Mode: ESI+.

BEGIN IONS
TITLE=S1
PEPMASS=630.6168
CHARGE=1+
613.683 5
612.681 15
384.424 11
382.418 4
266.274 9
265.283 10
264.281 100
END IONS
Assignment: Tentatively the lipid Cer 42:2;O2 (C42H81NO3, [M+H-H2O]+). A better scan would help confirm this. Eluted at 3787 s.

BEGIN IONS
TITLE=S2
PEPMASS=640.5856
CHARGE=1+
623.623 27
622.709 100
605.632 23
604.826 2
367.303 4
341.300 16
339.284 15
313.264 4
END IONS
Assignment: Ion formula probably C39H78NO5+. Much of the strong signal is not assigned to this ion. Eluted at 3813 s.

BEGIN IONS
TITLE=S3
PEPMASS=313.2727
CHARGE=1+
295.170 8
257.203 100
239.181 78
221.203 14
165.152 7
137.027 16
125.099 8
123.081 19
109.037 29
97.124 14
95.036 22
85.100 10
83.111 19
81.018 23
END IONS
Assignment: Ion formula probably C19H37O3+. A better scan would help confirm this. Eluted at 3809 s.

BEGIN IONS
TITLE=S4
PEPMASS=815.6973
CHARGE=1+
797.779 12
674.692 11
184.001 100 C3H7NO6P+
END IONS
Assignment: Tentatively the lipid SM 42:1;O2 (C47H95N2O6P, [M+H]+). Eluted at 3791 s.

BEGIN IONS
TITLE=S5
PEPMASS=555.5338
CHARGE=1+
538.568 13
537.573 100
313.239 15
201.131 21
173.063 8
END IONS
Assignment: Ion formula probably C35H71O4+. A better scan would help confirm this. Eluted at 3810 s.

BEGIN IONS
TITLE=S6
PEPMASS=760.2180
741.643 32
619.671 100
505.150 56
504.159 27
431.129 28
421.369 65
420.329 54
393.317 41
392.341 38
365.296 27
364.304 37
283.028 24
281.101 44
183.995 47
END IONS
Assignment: Likely siloxane background ion. A better scan would help confirm this. Eluted at 3814 s.

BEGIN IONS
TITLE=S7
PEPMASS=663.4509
663.454 8 C42H64O4P+ (precursor)
607.390 50 C38H56O4P+ (C4H8 lost)
551.328 100 C34H48O4P+ (C8H16 lost)
495.265 72 C30H40O4P+ (C12H24 lost)
439.203 5 C26H32O4P+
END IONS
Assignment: [M+H]+ of C42H63O4P; probably Tris(2,4-di-tert-butylphenyl)phosphate, CC(C)(C)c1ccc(OP(=O)(Oc2ccc(C(C)(C)C)cc2C(C)(C)C)Oc2ccc(C(C)(C)C)cc2C(C)(C)C)c(C(C)(C)C)c1 or a near isomer. Eluted at 3788 s.
Structure candidates for C42H63O4P [M+H]+, most likely first: Tris(2,4-di-tert-butylphenyl)phosphate, CC(C)(C)c1ccc(OP(=O)(Oc2ccc(C(C)(C)C)cc2C(C)(C)C)Oc2ccc(C(C)(C)C)cc2C(C)(C)C)c(C(C)(C)C)c1: 40%; tris(3,5-ditert-butylphenyl) phosphate, CC(C)(C)c1cc(OP(=O)(Oc2cc(C(C)(C)C)cc(C(C)(C)C)c2)Oc2cc(C(C)(C)C)cc(C(C)(C)C)c2)cc(C(C)(C)C)c1: 4%; not listed: 56%

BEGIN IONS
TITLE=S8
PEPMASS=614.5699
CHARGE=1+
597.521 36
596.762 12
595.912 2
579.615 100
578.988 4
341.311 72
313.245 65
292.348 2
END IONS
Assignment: Ion formula probably C37H76NO5+. A better scan would help confirm this. Much of the strong signal is not assigned to this ion. Eluted at 3803 s.

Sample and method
Organism: Homo sapiens
Instrument: LTQ Orbitrap Velos
This injection: time: 7 hours; method: lipidomics, positive mode; material: Calu-3 2B4 cells; treatment: MERS-CoV delta4b mutant infection
Title: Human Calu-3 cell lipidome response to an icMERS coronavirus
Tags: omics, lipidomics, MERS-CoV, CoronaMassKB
